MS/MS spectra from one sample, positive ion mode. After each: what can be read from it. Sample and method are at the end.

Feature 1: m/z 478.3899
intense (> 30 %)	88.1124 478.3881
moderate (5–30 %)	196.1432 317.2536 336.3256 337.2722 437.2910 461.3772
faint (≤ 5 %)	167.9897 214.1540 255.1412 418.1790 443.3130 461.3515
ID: Best ion formula, uncertain: C29H52NO4+. Likely class: Steroids and steroid derivatives. Retention time: 2.7 min.
Peak formulas, by exact mass: 88.1124 = C5H14N+ | 336.3256 = C22H42NO+ | 337.2722 = C21H37O3+ | 478.3881 = C29H52NO4+ (precursor)

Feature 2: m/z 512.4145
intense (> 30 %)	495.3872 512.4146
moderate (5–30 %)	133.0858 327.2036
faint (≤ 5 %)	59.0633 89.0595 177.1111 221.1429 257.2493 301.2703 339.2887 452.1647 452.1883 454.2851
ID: Likely formula C26H54O8 ([M+NH4]+, ion C26H58NO8+). This scan alone may not settle the call. Retention time: 1.7 min.
Peak formulas, by exact mass: 89.0595 = C4H9O2+ | 133.0858 = C6H13O3+ | 177.1111 = C8H17O4+ | 495.3872 = C26H55O8+ (NH3 lost) | 512.4146 = C26H58NO8+ (precursor)
Possible structures for C26H54O8 [M+NH4]+ (probability): Dodecylheptaglycol, CCCCCCCCCCCCOCCOCCOCCOCCOCCOCCOCCO, p=41% | none of these, p=59%

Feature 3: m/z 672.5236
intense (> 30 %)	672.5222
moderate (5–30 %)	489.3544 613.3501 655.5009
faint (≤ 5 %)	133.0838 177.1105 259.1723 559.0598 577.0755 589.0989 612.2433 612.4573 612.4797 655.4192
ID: Best ion formula, uncertain: C34H74NO11+. This scan alone may not settle the call. Retention time: 2.5 min.

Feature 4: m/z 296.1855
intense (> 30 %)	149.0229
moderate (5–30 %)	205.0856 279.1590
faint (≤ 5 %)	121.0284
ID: Likely Dibutyl phthalate, CCCCOC(=O)c1ccccc1C(=O)OCCCC or a close isomer (C16H22O4, [M+NH4]+). Retention time: 2.7 min.
Peak formulas, by exact mass: 149.0229 = C8H5O3+ | 279.1590 = C16H23O4+ (NH3 lost)
Possible structures for C16H22O4 [M+NH4]+ (probability): Dibutyl phthalate, CCCCOC(=O)c1ccccc1C(=O)OCCCC, p=45% | Diisobutyl phthalate, CC(C)COC(=O)c1ccccc1C(=O)OCC(C)C, p=3% | none of these, p=52%

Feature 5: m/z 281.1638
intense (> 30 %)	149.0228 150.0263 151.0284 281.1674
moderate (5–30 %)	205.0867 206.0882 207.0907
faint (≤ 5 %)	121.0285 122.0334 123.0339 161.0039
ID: Best ion formula, uncertain: C16H23O4+. What was isolated is the M+2 isotope of that ion. Retention time: 2.3 min.

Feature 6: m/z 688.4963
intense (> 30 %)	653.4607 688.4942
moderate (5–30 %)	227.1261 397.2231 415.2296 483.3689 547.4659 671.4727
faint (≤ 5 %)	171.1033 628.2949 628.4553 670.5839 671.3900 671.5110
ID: Best ion formula, uncertain: C37H70NO10+. Retention time: 2.6 min.
Peak formulas, by exact mass: 171.1033 = C12H13N+• | 227.1261 = C12H19O4+ | 415.2296 = C21H35O8+ | 483.3689 = C28H51O6+ | 653.4607 = C37H65O9+ (H2O + NH3 lost) | 671.4727 = C37H67O10+ (NH3 lost) | 688.4942 = C37H70NO10+ (precursor)

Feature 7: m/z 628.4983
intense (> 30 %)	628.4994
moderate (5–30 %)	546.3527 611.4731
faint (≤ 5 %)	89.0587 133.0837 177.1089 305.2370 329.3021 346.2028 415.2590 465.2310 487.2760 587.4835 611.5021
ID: Best ion formula, uncertain: C32H70NO10+. This spectrum alone may not be enough to confirm it. Retention time: 2.4 min.

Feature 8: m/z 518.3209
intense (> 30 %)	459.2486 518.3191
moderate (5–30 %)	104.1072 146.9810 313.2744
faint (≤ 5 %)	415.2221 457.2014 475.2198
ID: A weak lead: LPC 16:0, C24H50NO7P, [M+Na]+. Retention time: 1.7 min.
Peak formulas, by exact mass: 104.1072 = C5H14NO+ | 146.9810 = C2H5NaO4P+ | 313.2744 = C19H37O3+ | 459.2486 = C21H41NaO7P+ (C3H9N lost) | 518.3191 = C24H50NNaO7P+ (precursor)

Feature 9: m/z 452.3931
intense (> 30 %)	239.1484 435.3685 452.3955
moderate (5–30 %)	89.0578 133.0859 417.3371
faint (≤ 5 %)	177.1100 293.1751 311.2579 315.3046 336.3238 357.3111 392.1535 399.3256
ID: [M+NH4]+ of C24H50O6; a weak lead is CCCCCCCCCCCCCCOCCOCCOCCOCCOCCO or something close to it. This scan alone may not settle the call. Retention time: 2.6 min.
Peak formulas, by exact mass: 239.1484 = C10H23O6+ | 336.3238 = C22H42NO+ | 435.3685 = C24H51O6+ (NH3 lost) | 452.3955 = C24H54NO6+ (precursor)
Possible structures for C24H50O6 [M+NH4]+ (probability): CCCCCCCCCCCCCCOCCOCCOCCOCCOCCO, p=54% | none of these, p=46%

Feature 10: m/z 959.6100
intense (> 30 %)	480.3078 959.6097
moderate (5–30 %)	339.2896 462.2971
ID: Best ion formula, uncertain: C46H93N2O14P2+. Likely class: Glycerophospholipids. Retention time: 1.9 min.

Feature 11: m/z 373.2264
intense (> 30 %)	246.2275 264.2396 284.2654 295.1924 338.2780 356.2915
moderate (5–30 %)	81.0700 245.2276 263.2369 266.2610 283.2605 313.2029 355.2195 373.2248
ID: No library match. Formula: undetermined. Fragments with one fitting formula: 81.0700 C6H9+. Retention time: 2.3 min.

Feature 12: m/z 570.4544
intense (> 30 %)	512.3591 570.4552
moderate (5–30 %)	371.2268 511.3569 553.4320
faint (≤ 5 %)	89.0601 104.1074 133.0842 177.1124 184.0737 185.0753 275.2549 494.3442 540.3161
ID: Likely formula C29H60O9 ([M+NH4]+, ion C29H64NO9+). Retention time: 2.1 min.

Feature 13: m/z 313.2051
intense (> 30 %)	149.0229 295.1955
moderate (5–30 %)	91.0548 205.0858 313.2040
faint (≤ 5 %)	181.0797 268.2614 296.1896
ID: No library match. Formula: undetermined. Precursor loses H2O to 295.1955. Fragments with one fitting formula: 91.0548 C7H7+. Retention time: 2.3 min.

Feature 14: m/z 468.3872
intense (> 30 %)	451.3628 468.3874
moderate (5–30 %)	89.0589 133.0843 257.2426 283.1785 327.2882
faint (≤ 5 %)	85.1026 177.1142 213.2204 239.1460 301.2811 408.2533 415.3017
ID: Best ion formula, uncertain: C24H54NO7+. This spectrum alone may not be enough to confirm it. Retention time: 1.7 min.
Peak formulas, by exact mass: 451.3628 = C24H51O7+ (NH3 lost) | 468.3874 = C24H54NO7+ (precursor)

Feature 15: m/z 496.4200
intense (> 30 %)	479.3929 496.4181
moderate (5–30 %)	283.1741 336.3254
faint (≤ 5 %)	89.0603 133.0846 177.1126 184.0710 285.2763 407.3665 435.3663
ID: [M+NH4]+ of C26H54O7; a weak lead is 3,6,9,12,15,18-Hexaoxadotriacontan-1-ol, CCCCCCCCCCCCCCOCCOCCOCCOCCOCCOCCO or something close to it. This scan alone may not settle the call. Retention time: 2.6 min.
Peak formulas, by exact mass: 283.1741 = C12H27O7+ | 479.3929 = C26H55O7+ (NH3 lost) | 496.4181 = C26H58NO7+ (precursor)
Possible structures for C26H54O7 [M+NH4]+ (probability): 3,6,9,12,15,18-Hexaoxadotriacontan-1-ol, CCCCCCCCCCCCCCOCCOCCOCCOCCOCCOCCO, p=58% | none of these, p=42%

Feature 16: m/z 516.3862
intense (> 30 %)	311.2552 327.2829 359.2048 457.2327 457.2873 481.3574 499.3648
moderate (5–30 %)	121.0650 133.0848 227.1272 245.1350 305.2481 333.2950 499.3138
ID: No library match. Formula: undetermined. Fragments with one fitting formula: 121.0650 C8H9O+. Retention time: 1.9 min.

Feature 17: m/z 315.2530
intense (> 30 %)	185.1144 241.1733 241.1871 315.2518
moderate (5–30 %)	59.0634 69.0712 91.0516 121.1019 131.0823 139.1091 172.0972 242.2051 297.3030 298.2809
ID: The ion is C18H35O4+. Retention time: 2.4 min.

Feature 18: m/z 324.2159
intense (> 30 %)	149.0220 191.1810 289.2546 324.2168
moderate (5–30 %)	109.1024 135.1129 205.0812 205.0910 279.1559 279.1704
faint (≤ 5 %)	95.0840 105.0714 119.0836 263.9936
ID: Best ion formula, uncertain: C18H30NO4+. This spectrum alone may not be enough to confirm it. Retention time: 2.1 min.

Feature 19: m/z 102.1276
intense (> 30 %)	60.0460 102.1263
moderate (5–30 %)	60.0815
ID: Likely formula C6H15N ([M+H]+, ion C6H16N+). Retention time: 2.4 min.

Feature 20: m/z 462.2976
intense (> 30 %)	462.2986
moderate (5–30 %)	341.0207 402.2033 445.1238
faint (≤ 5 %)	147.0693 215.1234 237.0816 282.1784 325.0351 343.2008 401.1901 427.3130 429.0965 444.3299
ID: Best ion formula, uncertain: C23H45NO6P+. This ion alone may not settle the call. Retention time: 1.9 min.

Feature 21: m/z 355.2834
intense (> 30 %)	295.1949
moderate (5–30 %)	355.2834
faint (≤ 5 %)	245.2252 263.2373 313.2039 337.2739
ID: Best ion formula, uncertain: C21H39O4+. This ion alone may not settle the call. Some main peaks are unassigned, so the spectrum may be mixed. Retention time: 2.2 min.

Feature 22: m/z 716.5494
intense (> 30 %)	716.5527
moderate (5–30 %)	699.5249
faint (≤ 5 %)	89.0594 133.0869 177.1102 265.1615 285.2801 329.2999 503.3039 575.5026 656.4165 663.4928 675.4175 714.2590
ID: Likely formula C36H74O12 ([M+NH4]+, ion C36H78NO12+). Likely class: Organooxygen compounds. This scan alone may not settle the call. Retention time: 2.4 min.
Peak formulas, by exact mass: 89.0594 = C4H9O2+ | 285.2801 = C18H37O2+ | 503.3039 = C22H47O12+ | 699.5249 = C36H75O12+ (NH3 lost) | 716.5527 = C36H78NO12+ (precursor)
Possible structures for C36H74O12 [M+NH4]+ (probability): CCCCCCCCCCCCCCOCCOCCOCCOCCOCCOCCOCCOCCOCCOCCOCCO, p=30% | none of these, p=70%

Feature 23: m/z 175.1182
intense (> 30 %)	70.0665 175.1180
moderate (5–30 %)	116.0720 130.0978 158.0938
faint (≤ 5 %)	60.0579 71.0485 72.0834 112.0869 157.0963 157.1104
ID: The ion is C6H15N4O2+. This scan alone may not settle the call. Retention time: 2.5 min.

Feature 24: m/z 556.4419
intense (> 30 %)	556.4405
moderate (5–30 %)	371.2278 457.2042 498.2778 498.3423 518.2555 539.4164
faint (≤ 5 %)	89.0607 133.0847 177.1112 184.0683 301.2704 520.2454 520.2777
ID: The ion is C28H62NO9+. Retention time: 1.7 min.

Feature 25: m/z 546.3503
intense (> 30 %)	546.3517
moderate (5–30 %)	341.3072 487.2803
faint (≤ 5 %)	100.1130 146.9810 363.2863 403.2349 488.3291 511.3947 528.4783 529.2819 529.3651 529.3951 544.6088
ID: A weak lead: LPC 18:0 or its isomer PC O-18:0, C26H54NO7P, [M+Na]+. This scan alone may not settle the call. Retention time: 2.3 min.
Peak formulas, by exact mass: 100.1130 = C6H14N+ | 146.9810 = C2H5NaO4P+ | 341.3072 = C24H39N+• | 487.2803 = C23H45NaO7P+ (C3H9N lost) | 546.3517 = C26H54NNaO7P+ (precursor)

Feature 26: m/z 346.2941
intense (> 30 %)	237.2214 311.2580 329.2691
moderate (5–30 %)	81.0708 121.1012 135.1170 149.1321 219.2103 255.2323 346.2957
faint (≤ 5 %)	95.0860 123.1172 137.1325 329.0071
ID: Likely formula C19H36O4 ([M+NH4]+, ion C19H40NO4+). Retention time: 2.0 min.
Peak formulas, by exact mass: 81.0708 = C6H9+ | 95.0860 = C7H11+ | 121.1012 = C9H13+ | 123.1172 = C9H15+ | 135.1170 = C10H15+ | 137.1325 = C10H17+ | 149.1321 = C11H17+ | 219.2103 = C16H27+ | 237.2214 = C16H29O+ | 255.2323 = C16H31O2+ (C3H9NO2 lost) | 311.2580 = C19H35O3+ (H2O + NH3 lost) | 329.2691 = C19H37O4+ (NH3 lost) | 346.2957 = C19H40NO4+ (precursor)

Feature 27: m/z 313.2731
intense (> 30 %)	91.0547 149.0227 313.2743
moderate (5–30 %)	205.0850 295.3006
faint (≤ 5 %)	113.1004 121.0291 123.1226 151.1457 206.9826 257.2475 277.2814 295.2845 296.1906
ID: Best ion formula, uncertain: C19H37O3+. This ion alone may not settle the call. Retention time: 2.7 min.

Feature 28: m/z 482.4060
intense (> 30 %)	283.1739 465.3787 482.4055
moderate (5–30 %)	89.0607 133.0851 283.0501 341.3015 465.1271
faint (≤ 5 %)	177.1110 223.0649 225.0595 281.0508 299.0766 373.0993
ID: Likely formula C25H52O7 ([M+NH4]+, ion C25H56NO7+). This scan alone may not settle the call. Retention time: 2.1 min.
Peak formulas, by exact mass: 283.1739 = C12H27O7+ | 465.3787 = C25H53O7+ (NH3 lost) | 482.4055 = C25H56NO7+ (precursor)
Possible structures for C25H52O7 [M+NH4]+ (probability): CCCCCCCCCCCCCOCCOCCOCCOCCOCCOCCO, p=20% | CCCCCCCCCCCC(C)OCCOCCOCCOCCOCCOCCO (in silico), p=8% | none of these, p=72%

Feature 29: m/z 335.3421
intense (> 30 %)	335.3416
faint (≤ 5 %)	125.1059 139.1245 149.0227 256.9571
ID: Best ion formula, uncertain: C22H43N2+. Retention time: 2.7 min.

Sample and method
Organism: Aedes albopictus
Study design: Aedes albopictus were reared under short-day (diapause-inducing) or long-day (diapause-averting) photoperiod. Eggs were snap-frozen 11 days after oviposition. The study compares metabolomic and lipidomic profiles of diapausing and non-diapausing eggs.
Treatment: short day photoperiod (8h light:16h dark), diapause
Method: QTOF positive mode
Time: 11 days post-oviposition
Material: eggs
Project: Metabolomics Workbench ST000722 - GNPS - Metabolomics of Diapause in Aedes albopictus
